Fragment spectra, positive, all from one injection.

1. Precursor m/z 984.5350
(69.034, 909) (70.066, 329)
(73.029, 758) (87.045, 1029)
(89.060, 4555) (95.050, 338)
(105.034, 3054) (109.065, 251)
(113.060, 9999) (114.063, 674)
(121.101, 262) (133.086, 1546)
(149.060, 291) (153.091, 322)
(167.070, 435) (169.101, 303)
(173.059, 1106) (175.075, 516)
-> Low-mass fragments fit 89.060 C4H9O2+, 87.045 C4H7O2+, 73.029 C3H5O2+. Often a marker: 89.060 (polyethylene glycol unit); isomers are possible. RT = 21.4 min

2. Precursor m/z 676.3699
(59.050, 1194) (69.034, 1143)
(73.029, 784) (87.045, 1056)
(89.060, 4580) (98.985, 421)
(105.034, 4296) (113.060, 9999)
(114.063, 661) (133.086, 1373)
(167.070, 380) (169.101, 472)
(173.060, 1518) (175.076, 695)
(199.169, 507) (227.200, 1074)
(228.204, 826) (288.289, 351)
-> Low-mass fragments fit 89.060 C4H9O2+, 87.045 C4H7O2+, 73.029 C3H5O2+, 59.050 C3H7O+. Often a marker: 89.060 (polyethylene glycol unit); isomers are possible. Ranked ion formulas (unconfirmed): C36H54NO11+ (score 0.20, explains 86%). RT = 21.4 min

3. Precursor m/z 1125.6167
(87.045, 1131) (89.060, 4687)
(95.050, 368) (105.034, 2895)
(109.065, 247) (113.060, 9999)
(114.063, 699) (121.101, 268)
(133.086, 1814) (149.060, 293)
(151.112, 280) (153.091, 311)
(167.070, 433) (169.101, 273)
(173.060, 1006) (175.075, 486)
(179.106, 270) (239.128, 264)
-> Low-mass fragments fit 89.060 C4H9O2+, 87.045 C4H7O2+. Often a marker: 89.060 (polyethylene glycol unit); isomers are possible. RT = 21.4 min

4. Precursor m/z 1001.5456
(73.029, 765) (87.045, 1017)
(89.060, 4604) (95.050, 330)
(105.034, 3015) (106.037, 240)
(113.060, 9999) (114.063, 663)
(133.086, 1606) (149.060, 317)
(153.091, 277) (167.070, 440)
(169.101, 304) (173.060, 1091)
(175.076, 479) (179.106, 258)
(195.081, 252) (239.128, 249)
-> Low-mass fragments fit 89.060 C4H9O2+, 87.045 C4H7O2+, 73.029 C3H5O2+. Often a marker: 89.060 (polyethylene glycol unit); isomers are possible. RT = 21.4 min

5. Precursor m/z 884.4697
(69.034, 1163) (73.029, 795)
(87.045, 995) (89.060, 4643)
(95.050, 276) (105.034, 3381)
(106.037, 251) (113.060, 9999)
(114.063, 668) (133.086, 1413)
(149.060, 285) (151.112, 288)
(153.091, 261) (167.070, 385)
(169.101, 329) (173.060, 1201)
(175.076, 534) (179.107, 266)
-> Low-mass fragments fit 89.060 C4H9O2+, 87.045 C4H7O2+, 73.029 C3H5O2+. Often a marker: 89.060 (polyethylene glycol unit); isomers are possible. RT = 21.4 min

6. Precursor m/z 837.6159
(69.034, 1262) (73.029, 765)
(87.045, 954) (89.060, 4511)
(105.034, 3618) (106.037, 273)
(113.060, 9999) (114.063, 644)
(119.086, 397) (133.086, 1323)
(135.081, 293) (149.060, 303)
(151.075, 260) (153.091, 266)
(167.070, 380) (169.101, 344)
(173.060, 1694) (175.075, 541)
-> Low-mass fragments fit 89.060 C4H9O2+, 87.045 C4H7O2+, 73.029 C3H5O2+. Often a marker: 89.060 (polyethylene glycol unit); isomers are possible. RT = 21.4 min

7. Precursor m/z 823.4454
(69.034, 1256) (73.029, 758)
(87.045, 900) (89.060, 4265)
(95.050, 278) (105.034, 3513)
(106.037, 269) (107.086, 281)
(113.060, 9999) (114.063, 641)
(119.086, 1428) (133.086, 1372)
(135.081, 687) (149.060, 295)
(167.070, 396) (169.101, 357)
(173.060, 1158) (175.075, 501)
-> Low-mass fragments fit 89.060 C4H9O2+, 87.045 C4H7O2+, 73.029 C3H5O2+. Often a marker: 89.060 (polyethylene glycol unit); isomers are possible. RT = 21.4 min

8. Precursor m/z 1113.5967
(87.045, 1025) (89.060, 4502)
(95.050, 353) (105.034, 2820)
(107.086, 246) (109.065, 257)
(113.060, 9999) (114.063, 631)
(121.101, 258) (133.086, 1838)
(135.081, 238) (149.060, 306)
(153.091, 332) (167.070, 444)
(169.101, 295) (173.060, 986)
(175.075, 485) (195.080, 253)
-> Low-mass fragments fit 89.060 C4H9O2+, 87.045 C4H7O2+. Often a marker: 89.060 (polyethylene glycol unit); isomers are possible. RT = 21.4 min

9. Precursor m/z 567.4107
(57.071, 337) (59.050, 1599)[C3H7O+]
(69.034, 289) (71.086, 242)
(73.029, 312) (87.045, 382)
(89.060, 1759)[C4H9O2+] (95.086, 243)
(103.076, 918)[C5H11O2+] (105.034, 1104)[C7H5O+]
(113.060, 2408)[C6H9O2+] (125.000, 347)
(133.086, 539) (173.060, 353)
(199.169, 384) (227.200, 9999)[C14H27O2+]
(228.204, 1600) (489.339, 307)
-> Likely formula C29H58O10 ([M+H]+, ion C29H59O10+). RT = 21.4 min.
Possible structures for C29H58O10 [M+H]+ (probability): CCCCCCCCCCCC(=O)OCCOCCOCCOCCOCCOCCOCCOCCOC: 56% | none of these: 44%

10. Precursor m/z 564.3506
(57.071, 1460)[C4H9+] (59.050, 1367)[C3H7O+]
(69.034, 1014)[C4H5O+] (71.086, 1957)[C5H11+]
(73.029, 973)[C3H5O2+] (73.065, 597)[C4H9O+]
(85.102, 1867)[C6H13+] (87.045, 1493)[C4H7O2+]
(89.060, 9999)[C4H9O2+] (105.034, 3918)[C7H5O+]
(113.060, 7997)[C6H9O2+] (114.063, 485)
(125.000, 6825)[C2H6O4P+] (133.086, 3095)
(150.112, 529)[C6H16NO3+] (169.026, 2480)[C4H10O5P+]
(173.060, 1637) (175.075, 819)[C11H11O2+]
-> Likely formula C24H51O11P ([M+NH4]+, ion C24H55NO11P+). RT = 21.4 min.
Possible structures for C24H51O11P [M+NH4]+ (probability): CCCCCCCCCCOCCOCCOCCOCCOCCOCCOCCOP(=O)(O)O (in silico): 17% | none of these: 83%

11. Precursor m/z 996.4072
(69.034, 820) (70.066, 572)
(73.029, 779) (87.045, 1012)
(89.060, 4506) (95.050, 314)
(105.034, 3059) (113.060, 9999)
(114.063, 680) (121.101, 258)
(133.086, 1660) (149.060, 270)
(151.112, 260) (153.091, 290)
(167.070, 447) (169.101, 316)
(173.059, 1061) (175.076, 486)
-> Low-mass fragments fit 89.060 C4H9O2+, 87.045 C4H7O2+, 73.029 C3H5O2+, 70.066 C4H8N+. Often a marker: 89.060 (polyethylene glycol unit); isomers are possible. RT = 21.4 min

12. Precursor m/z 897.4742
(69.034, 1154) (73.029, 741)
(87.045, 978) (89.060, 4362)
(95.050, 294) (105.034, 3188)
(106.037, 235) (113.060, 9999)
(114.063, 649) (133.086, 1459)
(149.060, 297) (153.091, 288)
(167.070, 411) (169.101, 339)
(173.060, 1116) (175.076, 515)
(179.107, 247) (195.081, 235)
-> Low-mass fragments fit 89.060 C4H9O2+, 87.045 C4H7O2+, 73.029 C3H5O2+. Often a marker: 89.060 (polyethylene glycol unit); isomers are possible. RT = 21.4 min

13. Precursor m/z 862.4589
(69.034, 1236)[C4H5O+] (73.029, 749)[C3H5O2+]
(87.045, 964)[C4H7O2+] (89.060, 4526)[C4H9O2+]
(95.050, 271) (105.034, 3921)[C7H5O+]
(106.037, 324) (109.065, 256)
(113.060, 9999)[C6H9O2+] (114.063, 659)
(133.086, 1551) (149.060, 301)
(167.070, 405)[C9H11O3+] (169.101, 765)[C13H13+]
(173.060, 1412) (175.075, 1418)[C11H11O2+]
(211.148, 782)[C16H19+] (219.101, 831)[C13H15O3+]
-> Best ion formula, uncertain: C45H68NO15+. Another ion of the same compound would help confirm this. RT = 21.4 min

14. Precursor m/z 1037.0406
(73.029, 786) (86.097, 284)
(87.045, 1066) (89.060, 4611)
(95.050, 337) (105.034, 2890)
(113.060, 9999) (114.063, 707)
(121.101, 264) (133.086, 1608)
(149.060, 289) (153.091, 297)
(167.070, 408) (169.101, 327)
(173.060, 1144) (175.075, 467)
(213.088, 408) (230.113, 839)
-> Low-mass fragments fit 89.060 C4H9O2+, 87.045 C4H7O2+, 73.029 C3H5O2+. Often a marker: 89.060 (polyethylene glycol unit); isomers are possible. RT = 21.4 min

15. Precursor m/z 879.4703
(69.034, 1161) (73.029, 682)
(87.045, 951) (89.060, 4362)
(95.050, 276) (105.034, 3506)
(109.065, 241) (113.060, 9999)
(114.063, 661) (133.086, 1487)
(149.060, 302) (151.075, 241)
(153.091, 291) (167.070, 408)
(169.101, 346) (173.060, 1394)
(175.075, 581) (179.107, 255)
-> Low-mass fragments fit 89.060 C4H9O2+, 87.045 C4H7O2+, 73.029 C3H5O2+. Often a marker: 89.060 (polyethylene glycol unit); isomers are possible. RT = 21.4 min

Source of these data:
Sample origin: Theonella swinhoei
Mass spectrometer: Q Exactive
Study design: Extracts of whole Theonella swinhoei (yellow chemotype) sponge were compared with two Entotheonella-enriched cell fractions obtained by differential centrifugation. The aim is to link the sponge's polyketides and modified peptides to the Entotheonella symbiont.
Sample: strain: yellow chemotype
Project: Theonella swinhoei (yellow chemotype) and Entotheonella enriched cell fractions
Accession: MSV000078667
